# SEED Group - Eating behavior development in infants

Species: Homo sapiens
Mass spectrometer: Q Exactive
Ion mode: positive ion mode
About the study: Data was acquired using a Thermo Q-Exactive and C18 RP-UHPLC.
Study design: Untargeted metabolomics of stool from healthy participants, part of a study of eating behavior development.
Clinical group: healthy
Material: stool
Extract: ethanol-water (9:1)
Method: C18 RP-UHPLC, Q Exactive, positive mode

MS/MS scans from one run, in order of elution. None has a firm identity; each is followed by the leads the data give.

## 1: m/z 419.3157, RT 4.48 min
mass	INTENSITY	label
81.070	0.401	C6H9+
93.070	0.410	C7H9+
95.086	0.760	C7H11+
107.086	0.417	C8H11+
109.101	0.352	C8H13+
119.086	0.367	C9H11+
121.101	0.320	C9H13+
133.101	0.404
143.086	0.427	C11H11+
145.101	0.685	C11H13+
147.117	0.350	C11H15+
157.101	0.406	C12H13+
159.117	0.386	C12H15+
169.101	0.480	C13H13+
171.117	0.320	C13H15+
175.112	0.334	C12H15O+
183.117	0.445	C14H15+
197.133	0.493	C15H17+
239.180	0.409
251.179	0.804
283.207	0.389
347.274	0.469	C26H35+ (H8O4 lost)
348.233	0.824
365.284	0.901	C26H37O+ (3 H2O lost)
366.244	1.000
383.295	0.669	C26H39O2+ (2 H2O lost)
384.254	0.717
402.265	0.354
Interpretation: The ion is C26H43O4+. Class: Steroids and steroid derivatives.

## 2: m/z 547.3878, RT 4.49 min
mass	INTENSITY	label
60.056	0.030
70.065	0.146	C4H8N+
72.081	0.014	C4H10N+
81.070	0.018	C6H9+
84.081	0.027	C5H10N+
86.096	0.018	C5H12N+
87.044	0.020	C4H7O2+
88.039	0.022	C3H6NO2+
89.060	0.045
95.086	0.023	C7H11+
103.039	0.026	C4H7O3+
109.101	0.015	C8H13+
112.087	0.057	C5H10N3+
113.071	0.016	C5H9N2O+
114.103	0.023	C5H12N3+
115.087	0.067	C5H11N2O+
116.071	0.080	C5H10NO2+
130.098	0.017	C5H12N3O+
133.086	0.024
158.093	0.213	C6H12N3O2+
159.077	0.014	C6H11N2O3+
159.117	0.021	C12H15+
175.119	0.173	C6H15N4O2+
180.102	0.035	C10H14NO2+
470.324	0.014
512.349	0.021	C30H46N3O4+ (H2O + NH3 lost)
529.359	0.020
547.387	1.000	C30H51N4O5+ precursor
Interpretation: Likely formula C30H50N4O5 ([M+H]+, ion C30H51N4O5+).

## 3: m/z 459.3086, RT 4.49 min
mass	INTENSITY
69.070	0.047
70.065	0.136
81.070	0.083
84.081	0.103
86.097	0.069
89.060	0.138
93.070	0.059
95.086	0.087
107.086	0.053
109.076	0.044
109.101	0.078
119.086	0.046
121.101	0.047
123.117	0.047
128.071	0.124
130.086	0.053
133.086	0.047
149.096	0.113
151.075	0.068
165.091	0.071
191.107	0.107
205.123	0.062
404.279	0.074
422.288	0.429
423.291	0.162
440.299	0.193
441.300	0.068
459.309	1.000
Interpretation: By mass alone: 149.096 C10H13O+, 130.086 C6H12NO2+, 128.071 C6H10NO2+, 123.117 C9H15+, 121.101 C9H13+, 119.086 C9H11+, 109.101 C8H13+, 109.076 C6H9N2+, 107.086 C8H11+, 95.086 C7H11+, 93.070 C7H9+, 89.060 C4H9O2+, 86.097 C5H12N+, 84.081 C5H10N+, 81.070 C6H9+, 70.065 C4H8N+, 69.070 C5H9+. Often a marker: 89.060 (polyethylene glycol unit), 86.097 (leucine or isoleucine immonium), 84.081 (lysine or pipecolate immonium); isomers are possible.

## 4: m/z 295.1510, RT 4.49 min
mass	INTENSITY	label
55.055	0.012
56.965	0.011
67.055	0.024	C5H7+
69.070	0.022	C5H9+
71.049	0.264	C4H7O+
79.054	0.015
81.070	0.039	C6H9+
83.086	0.038	C6H11+
84.081	0.041
93.070	0.060	C7H9+
95.085	0.173	C7H11+
97.065	0.016
107.085	0.085	C8H11+ (C6H13NaO5 lost)
109.101	0.041	C8H13+ (C6H11NaO5 lost)
123.117	0.011
124.075	0.013
133.101	0.012
135.117	0.214	C10H15+ (C4H9NaO5 lost)
136.120	0.011
153.127	0.292	C10H17O+ (C4H7NaO4 lost)
154.131	0.011
165.091	0.013
175.109	0.075	C10H16NaO+ (C4H8O4 lost)
213.149	0.035	C12H21O3+ (C2H3NaO2 lost)
235.130	0.529	C12H20NaO3+ (C2H4O2 lost)
236.134	0.030
277.216	0.015
295.151	1.000	C14H24NaO5+ precursor
Interpretation: Likely formula C14H24O5 ([M+Na]+, ion C14H24NaO5+). A better scan would help confirm this.

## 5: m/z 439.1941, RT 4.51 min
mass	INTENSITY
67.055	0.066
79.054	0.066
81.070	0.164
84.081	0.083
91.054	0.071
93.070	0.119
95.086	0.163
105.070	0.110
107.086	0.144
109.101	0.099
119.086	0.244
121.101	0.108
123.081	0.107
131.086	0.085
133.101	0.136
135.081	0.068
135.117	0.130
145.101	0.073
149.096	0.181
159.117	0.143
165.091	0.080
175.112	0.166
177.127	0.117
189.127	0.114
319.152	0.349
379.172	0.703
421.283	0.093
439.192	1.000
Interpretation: Precursor loses C2H4O2 to 379.172. By mass alone: 159.117 C12H15+, 149.096 C10H13O+, 145.101 C11H13+, 135.117 C10H15+, 135.081 C9H11O+, 131.086 C10H11+, 123.081 C8H11O+, 121.101 C9H13+, 119.086 C9H11+, 109.101 C8H13+, 107.086 C8H11+, 105.070 C8H9+, 95.086 C7H11+, 93.070 C7H9+, 91.054 C7H7+, 84.081 C5H10N+, 81.070 C6H9+, 79.054 C6H7+, 67.055 C5H7+.

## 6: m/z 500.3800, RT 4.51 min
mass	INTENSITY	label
57.034	0.080	C3H5O+
59.050	1.000	C3H7O+
115.075	0.042	C6H11O2+
117.091	0.384	C6H13O2+
175.133	0.138	C9H19O3+
233.175	0.042	C12H25O4+
482.327	0.021
Interpretation: [M+NH4]+ of C24H50O9, probably PPG (8), CC(O)COC(C)COC(C)COC(C)COC(C)COC(C)COC(C)COC(C)CO. Class: Organooxygen compounds.
Structure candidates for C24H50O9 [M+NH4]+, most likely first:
PPG (8), CC(O)COC(C)COC(C)COC(C)COC(C)COC(C)COC(C)COC(C)CO, p=72%
CC(O)COC(C)COC(C)COC(C)COCC(C)OCC(C)OCC(C)OCC(C)O, p=6%
something else, p=22%

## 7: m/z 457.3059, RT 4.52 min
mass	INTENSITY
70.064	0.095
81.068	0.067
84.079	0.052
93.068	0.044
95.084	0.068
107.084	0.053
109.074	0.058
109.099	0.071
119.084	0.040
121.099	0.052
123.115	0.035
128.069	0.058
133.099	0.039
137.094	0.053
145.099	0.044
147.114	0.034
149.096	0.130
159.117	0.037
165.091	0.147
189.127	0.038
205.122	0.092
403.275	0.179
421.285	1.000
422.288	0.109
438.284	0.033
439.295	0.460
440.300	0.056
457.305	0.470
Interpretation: Precursor loses H2O to 439.295, 2 H2O to 421.285, 3 H2O to 403.275. By mass alone: 149.096 C10H13O+.

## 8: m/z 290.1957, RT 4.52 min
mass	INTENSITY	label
55.055	0.038
56.965	0.023
57.034	0.031
67.055	0.061	C5H7+
69.070	0.071	C5H9+
70.065	0.025
71.049	0.586	C4H7O+
79.054	0.029
81.070	0.100	C6H9+
83.086	0.101	C6H11+
84.081	0.057
86.096	0.023
93.070	0.147	C7H9+ (C7H19NO5 lost)
95.086	0.639	C7H11+ (C7H17NO5 lost)
96.089	0.023
97.065	0.037
106.086	0.055
107.086	0.192	C8H11+ (C6H17NO5 lost)
109.101	0.102	C8H13+ (C6H15NO5 lost)
118.086	0.024
121.101	0.022
135.117	0.554	C10H15+ (C4H13NO5 lost)
136.120	0.029
153.127	1.000	C10H17O+ (C4H11NO4 lost)
154.131	0.045
166.086	0.246
213.148	0.191	C12H21O3+ (C2H7NO2 lost)
272.257	0.030
Interpretation: Likely formula C14H24O5 ([M+NH4]+, ion C14H28NO5+).

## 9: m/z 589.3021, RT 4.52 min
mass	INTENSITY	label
121.089	0.027
211.123	0.031
297.122	0.028
299.138	0.131	C17H19N2O3+
301.154	0.079	C17H21N2O3+
333.183	0.224
334.187	0.028
346.191	0.443	C22H24N3O+
347.195	0.058
348.207	0.434	C22H26N3O+
349.210	0.047
392.197	0.154	C23H26N3O3+ (C10H15NO3 lost)
404.197	0.024
405.205	0.104
406.212	0.253	C24H28N3O3+ (C9H13NO3 lost)
407.216	0.028
421.236	0.182
422.240	0.021
447.215	0.068	C28H31O5+ (C5H10N4O lost)
450.202	0.022
464.218	1.000	C26H30N3O5+ (C7H11NO lost)
465.225	0.594
466.231	0.137	C26H32N3O5+ (C7H9NO lost)
589.302	0.240	C33H41N4O6+ precursor
Interpretation: Likely formula C33H40N4O6 ([M+H]+, ion C33H41N4O6+). Class: Tetrapyrroles and derivatives.
Structure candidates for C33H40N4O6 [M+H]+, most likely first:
CC=C1C(=CC2=NC(=Cc3[nH]c(CC4NC(=O)C(CC)=C4C)c(C)c3CCC(=O)O)C(CCC(=O)O)=C2C)NC(=O)C1C (in silico), p=10%
something else, p=90%

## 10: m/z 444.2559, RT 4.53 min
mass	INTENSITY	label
81.070	0.039	C6H9+
84.081	0.026	C5H10N+
93.070	0.021	C7H9+
95.085	0.044	C7H11+
100.022	0.038	C4H6NS+
107.086	0.026	C8H11+
109.101	0.029	C8H13+
119.085	0.019	C9H11+
121.101	0.023	C9H13+
123.117	0.019	C9H15+
128.053	0.245	C6H10NS+
133.101	0.018
135.117	0.018	C10H15+
140.053	0.023	C7H10NS+
149.096	0.073	C10H13O+
151.075	0.025	C9H11O2+
159.117	0.017	C12H15+
165.092	0.017	C10H13O2+
175.112	0.028	C12H15O+
177.091	0.024	C11H13O2+
189.127	0.044	C13H17O+
191.107	0.020	C12H15O2+
193.092	0.089	C11H15NS+•
194.099	0.017	C11H16NS+
258.170	0.061
311.200	0.033	C21H27O2+ (C5H11NOS lost)
426.246	0.049	C26H36NO2S+ (H2O lost)
444.257	1.000	C26H38NO3S+ precursor
Interpretation: Ion formula probably C26H38NO3S+.

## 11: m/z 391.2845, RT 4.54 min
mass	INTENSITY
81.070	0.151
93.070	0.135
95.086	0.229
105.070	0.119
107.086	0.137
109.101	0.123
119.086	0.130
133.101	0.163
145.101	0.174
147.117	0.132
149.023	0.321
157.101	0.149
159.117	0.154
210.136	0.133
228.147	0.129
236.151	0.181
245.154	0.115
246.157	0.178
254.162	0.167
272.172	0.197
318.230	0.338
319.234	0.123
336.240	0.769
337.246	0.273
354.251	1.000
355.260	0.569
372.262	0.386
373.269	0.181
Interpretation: The ion is C24H39O4+. Much of the strong signal is not assigned to this ion.

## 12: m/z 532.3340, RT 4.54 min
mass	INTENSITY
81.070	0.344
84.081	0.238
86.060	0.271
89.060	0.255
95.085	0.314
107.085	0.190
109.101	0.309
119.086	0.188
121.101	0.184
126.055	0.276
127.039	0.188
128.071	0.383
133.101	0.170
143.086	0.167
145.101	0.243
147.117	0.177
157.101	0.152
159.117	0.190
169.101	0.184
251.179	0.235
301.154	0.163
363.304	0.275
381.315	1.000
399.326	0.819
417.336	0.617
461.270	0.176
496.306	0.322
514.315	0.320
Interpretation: By mass alone: 169.101 C13H13+, 159.117 C12H15+, 157.101 C12H13+, 147.117 C11H15+, 145.101 C11H13+, 143.086 C11H11+, 128.071 C6H10NO2+, 126.055 C6H8NO2+, 121.101 C9H13+, 119.086 C9H11+, 109.101 C8H13+, 107.085 C8H11+, 95.085 C7H11+, 89.060 C4H9O2+, 86.060 C4H8NO+, 84.081 C5H10N+, 81.070 C6H9+. Often a marker: 89.060 (polyethylene glycol unit), 84.081 (lysine or pipecolate immonium); isomers are possible.

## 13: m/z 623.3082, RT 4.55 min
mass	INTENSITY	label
124.076	0.109	C7H10NO+
138.091	0.229	C8H12NO+
148.076	0.333	C9H10NO+
164.107	0.098	C10H14NO+
166.086	0.192	C9H12NO2+
191.118	0.168	C11H15N2O+
273.159	0.196	C16H21N2O2+
287.139	0.160	C16H19N2O3+
289.154	0.158	C16H21N2O3+
291.170	0.096	C16H23N2O3+
299.138	0.753	C17H19N2O3+
301.104	0.086	C12H17N2O7+
301.154	1.000	C17H21N2O3+
302.159	0.112
305.149	0.423	C16H21N2O4+
313.153	0.084	C18H21N2O3+
317.149	0.175	C17H21N2O4+
323.163	0.095
414.178	0.231	C22H26N2O6+•
464.218	0.106	C26H30N3O5+ (C7H13NO3 lost)
466.197	0.165	C25H28N3O6+ (C8H15NO2 lost)
468.213	0.845	C25H30N3O6+ (C8H13NO2 lost)
469.216	0.115
498.220	0.174
499.229	0.133	C26H33N3O7+•
587.287	0.178	C33H39N4O6+ (2 H2O lost)
605.298	0.230	C33H41N4O7+ (H2O lost)
623.302	0.101	C33H43N4O8+ precursor
Interpretation: Likely formula C33H42N4O8 ([M+H]+, ion C33H43N4O8+). Class: Tetrapyrroles and derivatives.

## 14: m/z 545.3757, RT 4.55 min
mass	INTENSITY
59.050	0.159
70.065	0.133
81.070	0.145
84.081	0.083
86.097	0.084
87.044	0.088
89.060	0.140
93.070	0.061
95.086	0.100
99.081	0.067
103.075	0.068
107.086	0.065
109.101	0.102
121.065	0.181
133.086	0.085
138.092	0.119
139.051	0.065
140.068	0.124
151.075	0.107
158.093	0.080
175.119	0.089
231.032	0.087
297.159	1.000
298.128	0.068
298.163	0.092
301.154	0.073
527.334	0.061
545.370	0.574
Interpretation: By mass alone: 138.092 C8H12NO+, 121.065 C8H9O+, 109.101 C8H13+, 107.086 C8H11+, 103.075 C5H11O2+, 99.081 C6H11O+, 95.086 C7H11+, 93.070 C7H9+, 89.060 C4H9O2+, 87.044 C4H7O2+, 86.097 C5H12N+, 84.081 C5H10N+, 81.070 C6H9+, 70.065 C4H8N+, 59.050 C3H7O+.

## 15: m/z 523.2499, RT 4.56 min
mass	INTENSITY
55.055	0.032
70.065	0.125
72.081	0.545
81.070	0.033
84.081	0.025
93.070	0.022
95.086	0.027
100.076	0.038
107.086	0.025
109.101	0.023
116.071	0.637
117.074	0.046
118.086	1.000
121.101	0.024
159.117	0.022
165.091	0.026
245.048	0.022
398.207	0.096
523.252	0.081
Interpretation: By mass alone: 118.086 C5H12NO2+, 116.071 C5H10NO2+, 72.081 C4H10N+, 70.065 C4H8N+. Ranked ion formulas (unconfirmed): C22H39N2O12+ (score 0.39, explains 88%).
